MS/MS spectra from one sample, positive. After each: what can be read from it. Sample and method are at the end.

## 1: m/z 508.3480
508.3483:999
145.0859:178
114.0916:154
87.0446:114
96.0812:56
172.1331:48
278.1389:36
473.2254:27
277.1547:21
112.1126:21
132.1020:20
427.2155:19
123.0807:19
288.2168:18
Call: Candidate ion formulas, none certain: C25H50NO9+ (score 0.72, explains 74%). If C25H50NO9+: fragment formulas: 172.1331 C9H18NO2+, 145.0859 C7H13O3+, 87.0446 C4H7O2+. tR 6.8 min.

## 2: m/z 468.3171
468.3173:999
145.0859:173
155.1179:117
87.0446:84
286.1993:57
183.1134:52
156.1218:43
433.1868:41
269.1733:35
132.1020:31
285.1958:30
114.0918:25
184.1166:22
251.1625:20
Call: Small ions: 155.1179 C8H15N2O+, 145.0859 C7H13O3+, 87.0446 C4H7O2+. tR 6.3 min.

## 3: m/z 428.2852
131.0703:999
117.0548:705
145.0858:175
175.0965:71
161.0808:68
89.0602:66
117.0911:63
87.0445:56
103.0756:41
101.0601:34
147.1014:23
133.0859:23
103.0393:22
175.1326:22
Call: Peaks explained: 145.0858 C7H13O3+, 131.0703 C6H11O3+, 117.0548 C5H9O3+. C19H42NO9+; most likely C19H38O9 as [M+NH4]+. No structure assigned. tR 6.3 min.
Possible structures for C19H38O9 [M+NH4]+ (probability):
  COC(=O)CCOCCOCCOCCOCCOCCOCCOC(C)C 0.18
  CCOCCOCCOCCOCCOCCOCCOCCC(=O)OCC 0.14
  something else 0.68

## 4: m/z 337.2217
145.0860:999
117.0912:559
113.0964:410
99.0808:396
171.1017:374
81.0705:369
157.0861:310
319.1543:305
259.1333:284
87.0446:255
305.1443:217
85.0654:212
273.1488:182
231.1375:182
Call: Candidate ion formulas, none certain: C16H33O7+ (score 0.66, explains 58%). The first would be C16H32O7 as [M+H]+. If C16H33O7+: main product ions: 145.0860 C7H13O3+, 117.0912 C6H13O2+, 113.0964 C7H13O+, 99.0808 C6H11O+. tR 6.6 min.

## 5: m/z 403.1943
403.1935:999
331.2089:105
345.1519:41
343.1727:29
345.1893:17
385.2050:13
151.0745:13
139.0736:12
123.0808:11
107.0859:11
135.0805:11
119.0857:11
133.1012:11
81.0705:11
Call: C17H32NaO9+; most likely C17H32O9 as [M+Na]+. No structure assigned. Another ion of the same compound would help confirm this. tR 6.8 min.

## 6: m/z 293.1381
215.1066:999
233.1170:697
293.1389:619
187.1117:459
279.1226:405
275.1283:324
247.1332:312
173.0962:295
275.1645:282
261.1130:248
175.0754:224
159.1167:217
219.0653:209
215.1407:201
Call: Mass differences fit H2O to 275.1283, CH4O to 261.1130, CH2O2 to 247.1332, C2H4O2 to 233.1170. C16H21O5+; most likely C16H20O5 as [M+H]+. No structure assigned. A better scan would help confirm this. tR 6.8 min.

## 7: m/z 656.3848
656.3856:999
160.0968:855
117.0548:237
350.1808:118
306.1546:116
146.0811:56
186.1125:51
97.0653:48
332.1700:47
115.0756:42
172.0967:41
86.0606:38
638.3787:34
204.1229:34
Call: Candidate ion formulas, none certain: C30H58NO14+ (score 0.82, explains 94%). If C30H58NO14+: fragments: 350.1808 C15H28NO8+, 160.0968 C7H14NO3+, 117.0548 C5H9O3+. tR 6.6 min.

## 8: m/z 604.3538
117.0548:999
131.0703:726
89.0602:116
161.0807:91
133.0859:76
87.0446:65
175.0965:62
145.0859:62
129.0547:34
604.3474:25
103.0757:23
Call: Peaks explained: 161.0807 C7H13O4+, 131.0703 C6H11O3+, 117.0548 C5H9O3+, 89.0602 C4H9O2+. Ion formula probably C26H54NO14+. tR 6.7 min.

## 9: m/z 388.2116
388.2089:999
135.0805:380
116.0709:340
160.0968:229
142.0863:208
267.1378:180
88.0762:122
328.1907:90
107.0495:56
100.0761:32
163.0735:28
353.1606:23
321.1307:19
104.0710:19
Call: Mass differences fit C2H4O2 to 328.1907. Candidate ion formulas, none certain: C22H30NO5+ (score 0.85, explains 86%). If C22H30NO5+: assigned ions: 267.1378 C18H19O2+, 160.0968 C7H14NO3+, 142.0863 C7H12NO2+, 135.0805 C9H11O+, 116.0709 C5H10NO2+, 88.0762 C4H10NO+. tR 6.7 min.

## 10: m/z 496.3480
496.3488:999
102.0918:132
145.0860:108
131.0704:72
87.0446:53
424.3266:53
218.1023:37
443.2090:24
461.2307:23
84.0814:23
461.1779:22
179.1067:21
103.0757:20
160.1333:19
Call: Small ions: 145.0860 C7H13O3+, 131.0704 C6H11O3+, 102.0918 C5H12NO+. Candidate ion formulas, none certain: C24H50NO9+ (score 0.70, explains 76%). tR 6.7 min.

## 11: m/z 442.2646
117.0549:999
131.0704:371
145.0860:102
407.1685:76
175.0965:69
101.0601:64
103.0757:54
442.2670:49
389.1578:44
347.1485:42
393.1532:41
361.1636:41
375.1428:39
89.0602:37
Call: Fragment formulas: 175.0965 C8H15O4+, 145.0860 C7H13O3+, 131.0704 C6H11O3+, 117.0549 C5H9O3+, 103.0757 C5H11O2+, 101.0601 C5H9O2+. C19H40NO10+; most likely C19H36O10 as [M+NH4]+. No structure assigned. tR 6.3 min.

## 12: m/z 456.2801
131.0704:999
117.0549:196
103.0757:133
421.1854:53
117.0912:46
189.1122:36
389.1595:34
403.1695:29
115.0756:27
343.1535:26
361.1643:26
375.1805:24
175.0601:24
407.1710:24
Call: Fragments: 131.0704 C6H11O3+, 117.0549 C5H9O3+. C20H42NO10+; most likely C20H38O10 as [M+NH4]+. No structure assigned. tR 6.7 min.

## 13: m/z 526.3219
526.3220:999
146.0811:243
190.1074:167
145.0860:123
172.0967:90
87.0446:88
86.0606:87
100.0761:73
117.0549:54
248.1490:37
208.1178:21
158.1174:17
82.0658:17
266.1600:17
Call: Assigned ions: 190.1074 C8H16NO4+, 172.0967 C8H14NO3+, 146.0811 C6H12NO3+, 145.0860 C7H13O3+, 87.0446 C4H7O2+, 86.0606 C4H8NO+. C24H48NO11+; most likely C24H47NO11 as [M+H]+. No structure assigned. tR 6.5 min.

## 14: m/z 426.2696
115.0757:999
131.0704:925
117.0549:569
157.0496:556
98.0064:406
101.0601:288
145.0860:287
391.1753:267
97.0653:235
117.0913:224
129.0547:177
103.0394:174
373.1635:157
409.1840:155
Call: Fragment formulas: 157.0496 C7H9O4+, 145.0860 C7H13O3+, 131.0704 C6H11O3+, 117.0549 C5H9O3+, 115.0757 C6H11O2+, 101.0601 C5H9O2+. Ion formula probably C19H40NO9+. tR 6.5 min.

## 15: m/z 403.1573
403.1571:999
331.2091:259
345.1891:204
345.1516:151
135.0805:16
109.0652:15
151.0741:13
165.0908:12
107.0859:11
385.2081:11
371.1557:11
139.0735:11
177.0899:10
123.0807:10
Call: The ion is C16H28NaO10+. Another ion of the same compound would help confirm this. tR 6.6 min.

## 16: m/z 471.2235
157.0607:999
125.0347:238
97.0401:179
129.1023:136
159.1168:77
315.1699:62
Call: Small ions: 157.0607 C6H9N2O3+, 125.0347 C5H5N2O2+, 97.0401 C4H5N2O+. tR 6.9 min.

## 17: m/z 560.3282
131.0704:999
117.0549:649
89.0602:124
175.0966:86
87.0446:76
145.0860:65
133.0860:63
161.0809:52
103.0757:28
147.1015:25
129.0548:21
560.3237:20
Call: Small ions: 131.0704 C6H11O3+, 117.0549 C5H9O3+, 89.0602 C4H9O2+. tR 6.6 min.

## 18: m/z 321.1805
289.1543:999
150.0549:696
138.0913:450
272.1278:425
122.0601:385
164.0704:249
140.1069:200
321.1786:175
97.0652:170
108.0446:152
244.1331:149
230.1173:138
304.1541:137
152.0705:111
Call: Mass differences fit NH3 to 304.1541, CH4O to 289.1543, C3H9NO2 to 230.1173. Fragment formulas: 289.1543 C16H21N2O3+, 272.1278 C16H18NO3+, 150.0549 C8H8NO2+, 138.0913 C8H12NO+. C17H25N2O4+; most likely C17H24N2O4 as [M+H]+. No structure assigned. tR 6.7 min.

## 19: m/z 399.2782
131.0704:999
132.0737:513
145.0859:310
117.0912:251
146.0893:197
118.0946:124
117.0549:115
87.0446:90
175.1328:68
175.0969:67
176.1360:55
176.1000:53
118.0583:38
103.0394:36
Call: C18H40NO8+; most likely C18H36O8 as [M+NH4]+. No structure assigned. What was isolated is the M+1 isotope of that ion. tR 6.8 min.

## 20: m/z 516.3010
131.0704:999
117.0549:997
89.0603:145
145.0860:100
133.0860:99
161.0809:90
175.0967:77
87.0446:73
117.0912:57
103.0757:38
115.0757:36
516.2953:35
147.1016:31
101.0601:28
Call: Assigned ions: 131.0704 C6H11O3+, 117.0549 C5H9O3+. C22H46NO12+; most likely C22H42O12 as [M+NH4]+. No structure assigned. Class: Carboxylic acids and derivatives. tR 6.6 min.

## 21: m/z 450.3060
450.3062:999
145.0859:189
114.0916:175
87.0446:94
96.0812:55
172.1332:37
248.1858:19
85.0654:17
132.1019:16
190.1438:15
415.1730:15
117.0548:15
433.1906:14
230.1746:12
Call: Candidate ion formulas, none certain: C22H44NO8+ (score 0.79, explains 78%). If C22H44NO8+: assigned ions: 248.1858 C12H26NO4+, 190.1438 C9H20NO3+, 172.1332 C9H18NO2+, 145.0859 C7H13O3+, 87.0446 C4H7O2+, 85.0654 C5H9O+. tR 6.3 min.

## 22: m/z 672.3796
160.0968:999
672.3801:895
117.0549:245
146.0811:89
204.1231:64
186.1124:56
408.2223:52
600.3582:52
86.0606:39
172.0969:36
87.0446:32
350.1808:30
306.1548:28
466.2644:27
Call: Main product ions: 160.0968 C7H14NO3+, 117.0549 C5H9O3+. Ion formula probably C30H58NO15+. tR 6.5 min.

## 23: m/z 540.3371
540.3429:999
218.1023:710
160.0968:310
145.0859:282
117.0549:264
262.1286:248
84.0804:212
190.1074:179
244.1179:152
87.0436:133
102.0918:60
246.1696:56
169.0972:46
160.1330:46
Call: Candidate ion formulas, none certain: C25H50NO11+ (score 0.62, explains 75%). If C25H50NO11+: peaks explained: 218.1023 C9H16NO5+, 160.0968 C7H14NO3+, 145.0859 C7H13O3+. tR 6.4 min.

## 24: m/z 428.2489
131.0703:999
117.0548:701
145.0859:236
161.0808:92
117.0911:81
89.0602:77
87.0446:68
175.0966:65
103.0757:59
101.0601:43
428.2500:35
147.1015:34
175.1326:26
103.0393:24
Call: Fragment formulas: 161.0808 C7H13O4+, 145.0859 C7H13O3+, 131.0703 C6H11O3+, 117.0911 C6H13O2+, 117.0548 C5H9O3+, 89.0602 C4H9O2+. C18H38NO10+; most likely C18H34O10 as [M+NH4]+. No structure assigned. Class: Carboxylic acids and derivatives. tR 6.3 min.
Possible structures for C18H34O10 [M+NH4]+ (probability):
  CCOC(=O)COCCOCCOCCOCCOCCOCC(=O)OCC 0.23
  COC(=O)CCOCCOCCOCCOCCOCCOCCC(=O)OC 0.08
  O=CCOCCOCCOCCOCCOCCOCCOCCOCC=O 0.06
  CCOC(=O)CCOCCOCCOCCOCCOCCOCC(=O)OC 0.03
  something else 0.60

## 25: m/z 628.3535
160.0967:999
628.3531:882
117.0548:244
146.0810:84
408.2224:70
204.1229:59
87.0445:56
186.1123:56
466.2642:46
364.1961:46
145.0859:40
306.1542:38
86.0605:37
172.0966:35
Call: Small ions: 160.0967 C7H14NO3+, 146.0810 C6H12NO3+, 117.0548 C5H9O3+. Candidate ion formulas, none certain: C32H56NO7P2+ (score 0.42, explains 96%). tR 6.7 min.

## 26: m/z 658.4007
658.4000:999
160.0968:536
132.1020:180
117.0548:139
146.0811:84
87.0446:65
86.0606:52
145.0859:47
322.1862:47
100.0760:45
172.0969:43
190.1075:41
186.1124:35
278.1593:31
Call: Peaks explained: 160.0968 C7H14NO3+, 132.1020 C6H14NO2+. Ion formula probably C30H60NO14+. tR 6.7 min.

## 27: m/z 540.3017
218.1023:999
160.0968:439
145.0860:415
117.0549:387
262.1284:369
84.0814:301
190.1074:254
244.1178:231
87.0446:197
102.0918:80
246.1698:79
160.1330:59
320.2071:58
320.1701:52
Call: Candidate ion formulas, none certain: C24H46NO12+ (score 0.82, explains 97%). If C24H46NO12+: fragment formulas: 262.1284 C11H20NO6+, 218.1023 C9H16NO5+, 190.1074 C8H16NO4+, 160.0968 C7H14NO3+, 145.0860 C7H13O3+, 117.0549 C5H9O3+. tR 6.4 min.

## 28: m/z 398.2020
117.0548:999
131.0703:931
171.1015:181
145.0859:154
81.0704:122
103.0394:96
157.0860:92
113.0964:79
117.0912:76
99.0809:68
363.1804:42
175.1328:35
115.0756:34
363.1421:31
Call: Candidate ion formulas, none certain: C16H32NO10+ (score 0.86, explains 91%). The first would be C16H28O10 as [M+NH4]+. If C16H32NO10+: main product ions: 131.0703 C6H11O3+, 117.0548 C5H9O3+. tR 6.6 min.

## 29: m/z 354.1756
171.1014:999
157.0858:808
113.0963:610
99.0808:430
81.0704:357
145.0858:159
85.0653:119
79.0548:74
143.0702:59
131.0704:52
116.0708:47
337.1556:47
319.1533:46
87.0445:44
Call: Fragments: 171.1014 C9H15O3+, 157.0858 C8H13O3+. C14H28NO9+; most likely C14H24O9 as [M+NH4]+. No structure assigned. tR 6.5 min.

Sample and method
Source given for the study: environmental samples
Acquired on: Q Exactive
Preparation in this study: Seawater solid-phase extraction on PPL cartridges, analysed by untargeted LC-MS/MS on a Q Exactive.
Material: coastal sea water DOM
Extract: PPL solid-phase extraction
Dataset: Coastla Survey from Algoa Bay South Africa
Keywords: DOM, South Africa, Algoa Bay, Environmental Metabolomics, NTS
